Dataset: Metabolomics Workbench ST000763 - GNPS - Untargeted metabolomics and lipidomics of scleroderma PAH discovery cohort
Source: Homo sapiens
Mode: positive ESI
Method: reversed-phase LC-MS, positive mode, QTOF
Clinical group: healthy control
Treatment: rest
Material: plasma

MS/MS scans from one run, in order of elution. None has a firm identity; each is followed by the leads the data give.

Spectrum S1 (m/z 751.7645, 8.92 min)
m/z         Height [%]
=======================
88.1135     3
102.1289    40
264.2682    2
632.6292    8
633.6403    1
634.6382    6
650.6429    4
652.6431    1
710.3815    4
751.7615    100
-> By mass alone: 102.1289 C6H16N+. Formula candidates: C48H99N2O3+ (score 0.23, explains 53%). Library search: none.

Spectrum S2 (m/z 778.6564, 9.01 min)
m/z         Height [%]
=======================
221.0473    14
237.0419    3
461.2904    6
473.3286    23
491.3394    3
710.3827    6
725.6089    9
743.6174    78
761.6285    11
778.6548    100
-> Precursor loses NH3 to 761.6285, H2O + NH3 to 743.6174. No confident formula. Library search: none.

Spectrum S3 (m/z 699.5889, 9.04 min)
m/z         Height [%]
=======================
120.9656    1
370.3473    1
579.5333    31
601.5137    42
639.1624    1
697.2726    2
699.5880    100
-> Reads as inorganic or metal-containing ion.

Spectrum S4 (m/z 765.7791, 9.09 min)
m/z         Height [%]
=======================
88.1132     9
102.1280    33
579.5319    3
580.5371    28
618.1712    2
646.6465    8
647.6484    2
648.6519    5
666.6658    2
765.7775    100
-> By mass alone: 102.1280 C6H16N+, 88.1132 C5H14N+. No confident formula. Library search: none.

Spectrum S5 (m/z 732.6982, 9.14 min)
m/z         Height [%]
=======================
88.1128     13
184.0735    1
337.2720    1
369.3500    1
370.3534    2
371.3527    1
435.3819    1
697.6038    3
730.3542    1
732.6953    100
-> By mass alone: 88.1128 C5H14N+. Formula candidates: C46H90N3O3+ (score 0.40, explains 66%). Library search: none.

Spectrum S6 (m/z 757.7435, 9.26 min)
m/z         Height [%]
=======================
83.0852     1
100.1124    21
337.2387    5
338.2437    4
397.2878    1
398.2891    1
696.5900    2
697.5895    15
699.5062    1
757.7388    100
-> By mass alone: 100.1124 C6H14N+, 83.0852 C6H11+. No confident formula. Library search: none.

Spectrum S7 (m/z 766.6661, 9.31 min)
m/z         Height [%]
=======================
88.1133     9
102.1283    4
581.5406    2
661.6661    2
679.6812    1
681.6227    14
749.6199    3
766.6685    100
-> By mass alone: 102.1283 C6H16N+, 88.1133 C5H14N+. No confident formula. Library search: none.

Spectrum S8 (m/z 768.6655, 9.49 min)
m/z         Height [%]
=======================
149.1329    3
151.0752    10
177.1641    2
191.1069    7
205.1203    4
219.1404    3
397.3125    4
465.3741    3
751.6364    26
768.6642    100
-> Ion C53H86NO2+, likely [M+NH4]+ of C53H82O2; structure open. Class: Prenol lipids.
Fragment ions: m/z 768.6642 C53H86NO2+ precursor; m/z 751.6364 C53H83O2+ loss of NH3; m/z 465.3741 C32H49O2+; m/z 397.3125 C27H41O2+; m/z 191.1069 C12H15O2+; m/z 177.1641 C13H21+; m/z 151.0752 C9H11O2+; m/z 149.1329 C11H17+
Candidates for C53H82O2 [M+NH4]+, with the chance of each: plastochromanol 8, CC(C)=CCCC(C)=CCCC(C)=CCCC(C)=CCCC(C)=CCCC(C)=CCCC(C)=CCCC(C)=CCCC1(C)CCc2cc(O)c(C)c(C)c2O1, p=0.30; plastoquinol-9, CC(C)=CCCC(C)=CCCC(C)=CCCC(C)=CCCC(C)=CCCC(C)=CCCC(C)=CCCC(C)=CCCC(C)=CCc1cc(O)c(C)c(C)c1O, p=0.17; something else, p=0.53
